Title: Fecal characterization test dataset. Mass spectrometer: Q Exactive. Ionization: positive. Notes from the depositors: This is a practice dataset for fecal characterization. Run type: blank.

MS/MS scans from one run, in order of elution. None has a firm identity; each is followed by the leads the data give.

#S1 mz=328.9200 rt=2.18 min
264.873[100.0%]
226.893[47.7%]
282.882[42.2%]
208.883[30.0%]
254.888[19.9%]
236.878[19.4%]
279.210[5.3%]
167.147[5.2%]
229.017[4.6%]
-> Reads as inorganic or metal-containing ion. (p = 0.80)

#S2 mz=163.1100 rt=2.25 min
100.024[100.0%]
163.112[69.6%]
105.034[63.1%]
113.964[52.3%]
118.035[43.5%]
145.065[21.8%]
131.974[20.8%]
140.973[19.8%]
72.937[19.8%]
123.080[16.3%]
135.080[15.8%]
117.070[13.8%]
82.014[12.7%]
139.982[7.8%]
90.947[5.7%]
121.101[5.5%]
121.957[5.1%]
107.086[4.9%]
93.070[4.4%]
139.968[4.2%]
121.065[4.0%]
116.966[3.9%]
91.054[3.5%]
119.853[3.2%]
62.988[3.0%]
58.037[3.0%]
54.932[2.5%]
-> No confident match or formula.

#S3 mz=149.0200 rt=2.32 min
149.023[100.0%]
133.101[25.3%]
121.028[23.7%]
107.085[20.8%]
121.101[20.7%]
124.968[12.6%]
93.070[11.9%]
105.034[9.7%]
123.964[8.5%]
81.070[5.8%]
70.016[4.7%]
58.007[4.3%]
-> Unknown.

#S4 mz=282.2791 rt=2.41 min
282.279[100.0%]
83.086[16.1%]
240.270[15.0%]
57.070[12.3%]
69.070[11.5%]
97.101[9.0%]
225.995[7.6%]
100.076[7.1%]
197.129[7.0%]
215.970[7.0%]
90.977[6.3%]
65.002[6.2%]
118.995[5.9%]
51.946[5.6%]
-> Composition C18H36NO+; not identified further.

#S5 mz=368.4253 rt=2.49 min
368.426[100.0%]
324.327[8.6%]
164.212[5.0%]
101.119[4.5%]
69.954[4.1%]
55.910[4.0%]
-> Ion formula probably C25H54N+.

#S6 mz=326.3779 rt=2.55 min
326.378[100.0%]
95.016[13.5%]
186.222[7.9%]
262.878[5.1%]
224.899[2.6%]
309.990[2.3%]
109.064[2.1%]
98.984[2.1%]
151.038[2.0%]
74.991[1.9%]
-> Ion formula probably C22H48N+.

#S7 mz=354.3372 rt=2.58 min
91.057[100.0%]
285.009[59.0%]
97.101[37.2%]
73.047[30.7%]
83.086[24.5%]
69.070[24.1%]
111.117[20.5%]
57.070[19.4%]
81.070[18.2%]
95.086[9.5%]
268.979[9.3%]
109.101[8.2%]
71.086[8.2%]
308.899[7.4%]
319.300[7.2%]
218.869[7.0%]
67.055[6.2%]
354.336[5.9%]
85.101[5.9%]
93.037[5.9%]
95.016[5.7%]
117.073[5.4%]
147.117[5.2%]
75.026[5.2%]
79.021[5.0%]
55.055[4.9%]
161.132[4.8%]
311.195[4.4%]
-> Ion formula probably C22H44NO2+. Much of the strong signal is not assigned to this ion.

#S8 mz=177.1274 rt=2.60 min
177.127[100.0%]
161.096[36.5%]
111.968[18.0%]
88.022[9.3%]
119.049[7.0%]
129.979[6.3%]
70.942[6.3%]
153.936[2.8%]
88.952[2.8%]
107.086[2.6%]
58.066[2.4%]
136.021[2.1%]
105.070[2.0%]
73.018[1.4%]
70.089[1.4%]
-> Ion formula probably C12H17O+. (p = 0.69).
Peak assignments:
m/z 105.070 C8H9+ loss of C4H8O
m/z 107.086 C8H11+ loss of C4H6O
m/z 119.049 C8H7O+ loss of C4H10
m/z 161.096 C11H13O+ loss of CH4
m/z 177.127 C12H17O+ precursor

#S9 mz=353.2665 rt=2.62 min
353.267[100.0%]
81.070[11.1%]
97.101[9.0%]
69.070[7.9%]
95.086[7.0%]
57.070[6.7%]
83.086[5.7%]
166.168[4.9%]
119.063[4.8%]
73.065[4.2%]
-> Ion formula probably C21H37O4+. The call may need more than this one scan. (p = 0.63).
Peak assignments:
m/z 57.070 C4H9+
m/z 69.070 C5H9+
m/z 73.065 C4H9O+
m/z 81.070 C6H9+
m/z 83.086 C6H11+
m/z 95.086 C7H11+
m/z 97.101 C7H13+
m/z 353.267 C21H37O4+ precursor

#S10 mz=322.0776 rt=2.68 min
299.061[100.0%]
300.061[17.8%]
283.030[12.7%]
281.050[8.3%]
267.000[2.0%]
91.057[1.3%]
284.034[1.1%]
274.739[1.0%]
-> Reads as siloxane background ion. (p = 0.95)

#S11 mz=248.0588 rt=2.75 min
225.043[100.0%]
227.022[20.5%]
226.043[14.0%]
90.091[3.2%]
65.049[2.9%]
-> Reads as siloxane background ion. (p = 0.95)

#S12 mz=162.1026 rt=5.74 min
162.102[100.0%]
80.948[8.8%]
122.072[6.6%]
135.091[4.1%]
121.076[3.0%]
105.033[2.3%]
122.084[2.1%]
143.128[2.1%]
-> Composition C9H12N3+; not identified further. (p = 1.00).
Peak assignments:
m/z 121.076 C7H9N2+ loss of C2H3N
m/z 122.072 C6H8N3+ loss of C3H4
m/z 122.084 C7H10N2+•
m/z 135.091 C8H11N2+ loss of HCN
m/z 162.102 C9H12N3+ precursor

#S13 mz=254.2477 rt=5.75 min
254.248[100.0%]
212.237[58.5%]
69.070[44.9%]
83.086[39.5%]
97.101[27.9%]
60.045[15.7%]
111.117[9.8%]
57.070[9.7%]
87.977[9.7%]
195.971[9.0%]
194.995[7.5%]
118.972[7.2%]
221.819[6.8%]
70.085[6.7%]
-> Ion C16H32NO+, likely [M+H]+ of C16H31NO; structure open. (p = 0.78).
Peak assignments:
m/z 57.070 C4H9+ loss of C12H23NO
m/z 60.045 C2H6NO+ loss of C14H26
m/z 69.070 C5H9+ loss of C11H23NO
m/z 83.086 C6H11+ loss of C10H21NO
m/z 97.101 C7H13+ loss of C9H19NO
m/z 111.117 C8H15+ loss of C8H17NO
m/z 212.237 C14H30N+ loss of C2H2O
m/z 254.248 C16H32NO+ precursor

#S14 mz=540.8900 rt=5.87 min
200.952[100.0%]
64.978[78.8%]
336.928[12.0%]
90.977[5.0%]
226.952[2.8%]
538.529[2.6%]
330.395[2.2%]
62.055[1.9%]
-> Reads as inorganic or metal-containing ion. (p = 0.80)

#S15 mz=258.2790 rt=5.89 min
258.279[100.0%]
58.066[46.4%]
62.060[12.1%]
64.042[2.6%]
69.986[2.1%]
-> Ion C16H36NO+, likely [M+H]+ of C16H35NO; structure open. (p = 0.72).
Peak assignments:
m/z 58.066 C3H8N+
m/z 62.060 C2H8NO+ loss of C14H28
m/z 258.279 C16H36NO+ precursor

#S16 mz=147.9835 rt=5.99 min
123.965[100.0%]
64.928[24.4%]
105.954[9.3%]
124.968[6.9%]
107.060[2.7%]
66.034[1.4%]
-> Reads as inorganic or metal-containing ion. (p = 0.80)

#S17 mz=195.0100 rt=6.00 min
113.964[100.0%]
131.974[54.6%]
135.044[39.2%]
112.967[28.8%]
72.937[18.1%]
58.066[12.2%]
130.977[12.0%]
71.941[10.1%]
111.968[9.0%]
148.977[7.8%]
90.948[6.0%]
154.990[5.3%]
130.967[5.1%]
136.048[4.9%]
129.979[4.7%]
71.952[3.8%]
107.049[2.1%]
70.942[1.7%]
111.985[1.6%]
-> Reads as inorganic or metal-containing ion. (p = 0.80)

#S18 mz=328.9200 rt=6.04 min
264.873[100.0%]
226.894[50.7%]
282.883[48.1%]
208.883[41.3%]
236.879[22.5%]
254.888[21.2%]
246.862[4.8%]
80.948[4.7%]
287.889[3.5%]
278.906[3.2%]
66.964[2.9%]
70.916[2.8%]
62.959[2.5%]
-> Reads as inorganic or metal-containing ion. (p = 0.80)

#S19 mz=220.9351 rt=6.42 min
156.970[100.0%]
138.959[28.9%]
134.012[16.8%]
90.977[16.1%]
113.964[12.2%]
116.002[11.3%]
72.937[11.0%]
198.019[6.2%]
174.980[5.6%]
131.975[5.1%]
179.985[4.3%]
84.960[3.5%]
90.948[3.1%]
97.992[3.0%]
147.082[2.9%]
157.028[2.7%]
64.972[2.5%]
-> Reads as inorganic or metal-containing ion. (p = 0.80)
